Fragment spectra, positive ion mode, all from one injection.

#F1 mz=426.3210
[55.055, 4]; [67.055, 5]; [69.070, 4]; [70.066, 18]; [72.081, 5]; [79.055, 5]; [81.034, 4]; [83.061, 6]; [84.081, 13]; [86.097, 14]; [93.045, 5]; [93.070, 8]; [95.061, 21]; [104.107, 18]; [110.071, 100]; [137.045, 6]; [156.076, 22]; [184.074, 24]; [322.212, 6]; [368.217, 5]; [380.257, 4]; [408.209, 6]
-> Low-mass fragments fit 104.107 C5H14NO+, 95.061 C5H7N2+, 93.070 C7H9+, 86.097 C5H12N+, 84.081 C5H10N+, 83.061 C4H7N2+, 79.055 C6H7+, 70.066 C4H8N+. tR 193 s.

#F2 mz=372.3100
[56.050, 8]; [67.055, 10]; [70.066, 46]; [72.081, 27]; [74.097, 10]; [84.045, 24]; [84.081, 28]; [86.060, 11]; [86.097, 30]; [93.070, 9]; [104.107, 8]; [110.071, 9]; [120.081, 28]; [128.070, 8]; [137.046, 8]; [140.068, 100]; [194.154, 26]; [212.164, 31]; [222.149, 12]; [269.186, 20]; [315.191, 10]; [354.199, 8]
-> Ion formula probably C21H42NO4+. A better scan would help confirm this. tR 193 s.
Annotated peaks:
- m/z 212.164 C12H22NO2+
- m/z 194.154 C12H20NO+
- m/z 128.070 C6H10NO2+
- m/z 120.081 C8H10N+
- m/z 104.107 C5H14NO+
- m/z 93.070 C7H9+
- m/z 86.097 C5H12N+
- m/z 86.060 C4H8NO+
- m/z 84.081 C5H10N+
- m/z 84.045 C4H6NO+
- m/z 74.097 C4H12N+
- m/z 72.081 C4H10N+
- m/z 70.066 C4H8N+
- m/z 67.055 C5H7+
- m/z 56.050 C3H6N+

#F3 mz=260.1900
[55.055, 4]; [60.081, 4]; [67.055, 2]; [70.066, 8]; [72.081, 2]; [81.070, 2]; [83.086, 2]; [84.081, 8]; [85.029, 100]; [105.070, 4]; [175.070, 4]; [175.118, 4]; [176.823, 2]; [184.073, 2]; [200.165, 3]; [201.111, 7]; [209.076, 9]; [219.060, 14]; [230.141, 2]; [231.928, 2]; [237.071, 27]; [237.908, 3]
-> Low-mass fragments fit 84.081 C5H10N+, 70.066 C4H8N+. tR 194 s.

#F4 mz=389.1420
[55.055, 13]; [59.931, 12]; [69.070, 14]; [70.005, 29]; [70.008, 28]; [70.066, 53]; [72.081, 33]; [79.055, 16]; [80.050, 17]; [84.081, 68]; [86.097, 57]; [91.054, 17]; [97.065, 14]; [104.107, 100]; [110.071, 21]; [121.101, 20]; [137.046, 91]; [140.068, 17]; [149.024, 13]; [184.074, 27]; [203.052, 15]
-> Low-mass fragments fit 121.101 C9H13+, 104.107 C5H14NO+, 86.097 C5H12N+, 84.081 C5H10N+, 80.050 C5H6N+, 79.055 C6H7+, 72.081 C4H10N+, 70.066 C4H8N+, 69.070 C5H9+, 55.055 C4H7+. tR 194 s.

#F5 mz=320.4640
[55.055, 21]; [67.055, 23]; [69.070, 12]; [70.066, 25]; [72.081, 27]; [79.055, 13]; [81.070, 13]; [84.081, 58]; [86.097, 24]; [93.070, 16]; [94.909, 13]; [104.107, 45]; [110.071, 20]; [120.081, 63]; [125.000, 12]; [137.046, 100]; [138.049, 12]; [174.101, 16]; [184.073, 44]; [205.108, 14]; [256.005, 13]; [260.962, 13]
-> Low-mass fragments fit 104.107 C5H14NO+, 93.070 C7H9+, 86.097 C5H12N+, 84.081 C5H10N+, 81.070 C6H9+, 79.055 C6H7+, 72.081 C4H10N+, 70.066 C4H8N+, 69.070 C5H9+, 67.055 C5H7+, 55.055 C4H7+. tR 194 s.

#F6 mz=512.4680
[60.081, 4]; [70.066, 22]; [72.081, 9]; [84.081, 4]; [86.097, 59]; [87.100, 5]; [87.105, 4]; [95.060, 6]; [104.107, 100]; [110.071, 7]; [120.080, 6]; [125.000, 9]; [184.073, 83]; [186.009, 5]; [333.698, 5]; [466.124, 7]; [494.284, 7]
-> Low-mass fragments fit 104.107 C5H14NO+, 95.060 C5H7N2+, 86.097 C5H12N+, 72.081 C4H10N+, 70.066 C4H8N+. tR 194 s.

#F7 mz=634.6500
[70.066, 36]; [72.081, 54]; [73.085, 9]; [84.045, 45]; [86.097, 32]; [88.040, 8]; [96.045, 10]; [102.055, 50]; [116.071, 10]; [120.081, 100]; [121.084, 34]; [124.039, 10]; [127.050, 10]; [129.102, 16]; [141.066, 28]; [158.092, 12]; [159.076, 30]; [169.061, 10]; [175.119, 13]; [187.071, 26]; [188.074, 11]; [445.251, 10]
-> Low-mass fragments fit 116.071 C5H10NO2+, 102.055 C4H8NO2+, 88.040 C3H6NO2+, 86.097 C5H12N+, 84.045 C4H6NO+, 72.081 C4H10N+, 70.066 C4H8N+. Formula candidates: C42H84NO2+ 0.50. tR 194 s.

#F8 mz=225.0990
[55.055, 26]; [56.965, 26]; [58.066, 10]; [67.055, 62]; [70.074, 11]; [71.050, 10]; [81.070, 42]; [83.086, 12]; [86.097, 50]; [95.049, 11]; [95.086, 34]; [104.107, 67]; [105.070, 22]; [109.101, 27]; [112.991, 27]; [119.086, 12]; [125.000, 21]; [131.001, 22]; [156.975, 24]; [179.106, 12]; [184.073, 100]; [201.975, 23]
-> Low-mass fragments fit 119.086 C9H11+, 109.101 C8H13+, 105.070 C8H9+, 104.107 C5H14NO+, 95.086 C7H11+, 86.097 C5H12N+, 83.086 C6H11+, 81.070 C6H9+, 67.055 C5H7+, 58.066 C3H8N+, 55.055 C4H7+. Formula candidates: C9H13N4O3+ 0.14. tR 194 s.

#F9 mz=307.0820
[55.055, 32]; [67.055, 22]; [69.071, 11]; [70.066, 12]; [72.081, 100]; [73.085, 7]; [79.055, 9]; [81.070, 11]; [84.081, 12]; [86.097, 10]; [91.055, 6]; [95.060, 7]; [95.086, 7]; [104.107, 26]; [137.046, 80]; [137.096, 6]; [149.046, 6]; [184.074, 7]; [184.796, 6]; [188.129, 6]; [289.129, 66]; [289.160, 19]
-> Ion formula probably C16H11N4O3+. The call may need more than this one scan. tR 194 s.

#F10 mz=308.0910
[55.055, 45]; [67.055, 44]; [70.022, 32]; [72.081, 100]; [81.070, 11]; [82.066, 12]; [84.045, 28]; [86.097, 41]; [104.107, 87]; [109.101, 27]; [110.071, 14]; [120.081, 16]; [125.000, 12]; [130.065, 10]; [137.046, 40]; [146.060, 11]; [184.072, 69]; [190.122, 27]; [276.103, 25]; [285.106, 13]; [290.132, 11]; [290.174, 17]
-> Low-mass fragments fit 104.107 C5H14NO+, 86.097 C5H12N+, 84.045 C4H6NO+, 82.066 C5H8N+, 81.070 C6H9+, 72.081 C4H10N+, 67.055 C5H7+, 55.055 C4H7+. Formula candidates: C10H18N3O6S+ 0.14. tR 195 s.

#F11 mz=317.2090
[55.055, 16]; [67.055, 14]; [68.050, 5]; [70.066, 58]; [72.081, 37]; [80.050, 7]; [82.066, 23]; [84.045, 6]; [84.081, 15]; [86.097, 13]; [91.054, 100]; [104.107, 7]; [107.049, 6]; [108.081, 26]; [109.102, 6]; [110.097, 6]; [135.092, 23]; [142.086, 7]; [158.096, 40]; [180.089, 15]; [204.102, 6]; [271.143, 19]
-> Low-mass fragments fit 110.097 C7H12N+, 109.102 C8H13+, 108.081 C7H10N+, 104.107 C5H14NO+, 91.054 C7H7+, 86.097 C5H12N+, 84.081 C5H10N+, 84.045 C4H6NO+, 82.066 C5H8N+, 80.050 C5H6N+, 72.081 C4H10N+, 70.066 C4H8N+, 68.050 C4H6N+, 67.055 C5H7+, 55.055 C4H7+. tR 195 s.

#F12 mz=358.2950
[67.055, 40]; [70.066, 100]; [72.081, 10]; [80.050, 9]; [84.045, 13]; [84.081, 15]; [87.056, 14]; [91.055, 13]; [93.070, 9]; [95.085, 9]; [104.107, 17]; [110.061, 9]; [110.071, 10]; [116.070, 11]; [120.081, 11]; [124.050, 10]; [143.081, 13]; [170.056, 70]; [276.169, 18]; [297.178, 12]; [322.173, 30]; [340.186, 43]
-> Ion formula probably C20H40NO4+. A better scan would help confirm this. tR 195 s.
Annotated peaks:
- m/z 95.085 C7H11+
- m/z 93.070 C7H9+
- m/z 91.055 C7H7+
- m/z 67.055 C5H7+

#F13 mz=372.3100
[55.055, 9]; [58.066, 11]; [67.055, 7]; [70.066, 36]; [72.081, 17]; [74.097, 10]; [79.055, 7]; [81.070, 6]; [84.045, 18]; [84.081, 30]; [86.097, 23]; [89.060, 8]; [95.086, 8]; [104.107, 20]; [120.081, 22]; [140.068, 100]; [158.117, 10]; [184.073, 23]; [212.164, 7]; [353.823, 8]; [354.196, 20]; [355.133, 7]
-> Ion formula probably C21H42NO4+. A better scan would help confirm this. tR 195 s.
Annotated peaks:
- m/z 212.164 C12H22NO2+
- m/z 158.117 C8H16NO2+
- m/z 120.081 C8H10N+
- m/z 104.107 C5H14NO+
- m/z 95.086 C7H11+
- m/z 86.097 C5H12N+
- m/z 84.081 C5H10N+
- m/z 84.045 C4H6NO+
- m/z 81.070 C6H9+
- m/z 79.055 C6H7+
- m/z 74.097 C4H12N+
- m/z 72.081 C4H10N+
- m/z 70.066 C4H8N+
- m/z 67.055 C5H7+
- m/z 58.066 C3H8N+
- m/z 55.055 C4H7+

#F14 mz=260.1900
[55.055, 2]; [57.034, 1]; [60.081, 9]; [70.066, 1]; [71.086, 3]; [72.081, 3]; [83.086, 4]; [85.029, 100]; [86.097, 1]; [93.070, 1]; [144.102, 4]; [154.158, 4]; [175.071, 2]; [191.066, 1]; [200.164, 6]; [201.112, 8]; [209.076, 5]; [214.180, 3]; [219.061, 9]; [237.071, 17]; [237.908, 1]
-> Low-mass fragments fit 60.081 C3H10N+. tR 195 s.

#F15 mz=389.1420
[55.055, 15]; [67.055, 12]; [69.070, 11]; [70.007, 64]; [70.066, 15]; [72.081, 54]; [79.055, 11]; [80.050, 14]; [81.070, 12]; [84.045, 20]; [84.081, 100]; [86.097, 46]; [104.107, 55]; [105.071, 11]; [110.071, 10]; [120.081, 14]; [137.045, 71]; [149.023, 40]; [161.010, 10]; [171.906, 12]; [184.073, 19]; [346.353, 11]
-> Low-mass fragments fit 105.071 C8H9+, 104.107 C5H14NO+, 86.097 C5H12N+, 84.081 C5H10N+, 84.045 C4H6NO+, 81.070 C6H9+, 80.050 C5H6N+, 79.055 C6H7+, 72.081 C4H10N+, 70.066 C4H8N+, 69.070 C5H9+, 67.055 C5H7+, 55.055 C4H7+. tR 195 s.

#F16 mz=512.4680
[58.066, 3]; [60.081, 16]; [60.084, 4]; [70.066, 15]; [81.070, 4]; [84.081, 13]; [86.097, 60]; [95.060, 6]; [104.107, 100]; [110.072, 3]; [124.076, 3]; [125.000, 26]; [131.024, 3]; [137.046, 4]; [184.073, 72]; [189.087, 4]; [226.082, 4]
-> Low-mass fragments fit 104.107 C5H14NO+, 95.060 C5H7N2+, 86.097 C5H12N+, 84.081 C5H10N+, 70.066 C4H8N+, 60.081 C3H10N+. tR 195 s.

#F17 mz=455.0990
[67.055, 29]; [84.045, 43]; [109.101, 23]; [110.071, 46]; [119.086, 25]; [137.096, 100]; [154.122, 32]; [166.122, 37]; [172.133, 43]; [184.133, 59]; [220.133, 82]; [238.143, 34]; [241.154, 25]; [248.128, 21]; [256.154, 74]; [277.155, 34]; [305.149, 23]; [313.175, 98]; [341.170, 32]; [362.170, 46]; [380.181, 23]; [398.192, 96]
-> Low-mass fragments fit 109.101 C8H13+, 84.045 C4H6NO+, 67.055 C5H7+. tR 196 s.

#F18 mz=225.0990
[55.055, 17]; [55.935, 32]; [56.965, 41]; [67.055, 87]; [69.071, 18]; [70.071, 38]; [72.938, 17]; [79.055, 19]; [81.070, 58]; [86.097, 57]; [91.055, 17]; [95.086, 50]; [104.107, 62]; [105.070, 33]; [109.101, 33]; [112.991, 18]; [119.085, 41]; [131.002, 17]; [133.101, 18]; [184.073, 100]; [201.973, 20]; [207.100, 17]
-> Low-mass fragments fit 109.101 C8H13+, 104.107 C5H14NO+, 95.086 C7H11+, 91.055 C7H7+, 86.097 C5H12N+, 81.070 C6H9+, 79.055 C6H7+, 69.071 C5H9+, 67.055 C5H7+, 55.055 C4H7+. tR 196 s.

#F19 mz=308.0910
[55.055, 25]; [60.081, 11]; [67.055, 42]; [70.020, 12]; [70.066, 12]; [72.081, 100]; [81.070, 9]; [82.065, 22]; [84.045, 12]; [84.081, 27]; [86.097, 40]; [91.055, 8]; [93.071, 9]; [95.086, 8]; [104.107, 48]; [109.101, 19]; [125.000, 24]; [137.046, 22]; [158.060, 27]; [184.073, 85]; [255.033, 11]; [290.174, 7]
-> Low-mass fragments fit 109.101 C8H13+, 104.107 C5H14NO+, 95.086 C7H11+, 93.071 C7H9+, 91.055 C7H7+, 86.097 C5H12N+, 84.081 C5H10N+, 84.045 C4H6NO+, 82.065 C5H8N+, 81.070 C6H9+, 72.081 C4H10N+, 70.066 C4H8N+, 67.055 C5H7+, 60.081 C3H10N+, 55.055 C4H7+. Formula candidates: C10H18N3O6S+ 0.22. tR 196 s.

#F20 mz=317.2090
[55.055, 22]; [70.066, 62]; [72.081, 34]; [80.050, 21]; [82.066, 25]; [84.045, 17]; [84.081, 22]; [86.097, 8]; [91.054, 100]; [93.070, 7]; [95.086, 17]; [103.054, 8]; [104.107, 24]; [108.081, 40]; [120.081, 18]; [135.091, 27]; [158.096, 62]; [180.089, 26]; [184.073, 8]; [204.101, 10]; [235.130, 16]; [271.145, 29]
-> Low-mass fragments fit 108.081 C7H10N+, 104.107 C5H14NO+, 95.086 C7H11+, 93.070 C7H9+, 91.054 C7H7+, 86.097 C5H12N+, 84.081 C5H10N+, 84.045 C4H6NO+, 82.066 C5H8N+, 80.050 C5H6N+, 72.081 C4H10N+, 70.066 C4H8N+, 55.055 C4H7+. tR 196 s.

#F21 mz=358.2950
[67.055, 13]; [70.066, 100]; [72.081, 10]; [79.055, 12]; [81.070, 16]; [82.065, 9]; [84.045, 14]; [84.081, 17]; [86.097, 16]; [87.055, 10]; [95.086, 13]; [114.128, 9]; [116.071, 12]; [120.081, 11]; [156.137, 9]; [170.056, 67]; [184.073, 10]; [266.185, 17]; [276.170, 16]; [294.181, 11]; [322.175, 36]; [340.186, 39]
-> Ion formula probably C20H40NO4+. A better scan would help confirm this. tR 196 s.
Annotated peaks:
- m/z 95.086 C7H11+
- m/z 81.070 C6H9+
- m/z 79.055 C6H7+
- m/z 67.055 C5H7+

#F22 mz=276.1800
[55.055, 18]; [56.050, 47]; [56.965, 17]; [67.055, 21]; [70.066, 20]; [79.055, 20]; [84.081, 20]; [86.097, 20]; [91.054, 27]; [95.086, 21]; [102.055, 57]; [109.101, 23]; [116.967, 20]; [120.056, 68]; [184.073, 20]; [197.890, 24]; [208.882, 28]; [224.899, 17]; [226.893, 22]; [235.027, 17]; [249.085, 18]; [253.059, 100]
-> Ion formula C13H26NO5+; adduct and structure open. A better scan would help confirm this. tR 197 s.

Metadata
Source: Papio
Mass spectrometer: Q Exactive
Preparation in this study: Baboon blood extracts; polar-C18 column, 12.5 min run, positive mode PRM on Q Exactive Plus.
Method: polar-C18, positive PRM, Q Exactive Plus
Material: blood
Study: Massive UTEP BB Pos PRM 04192019
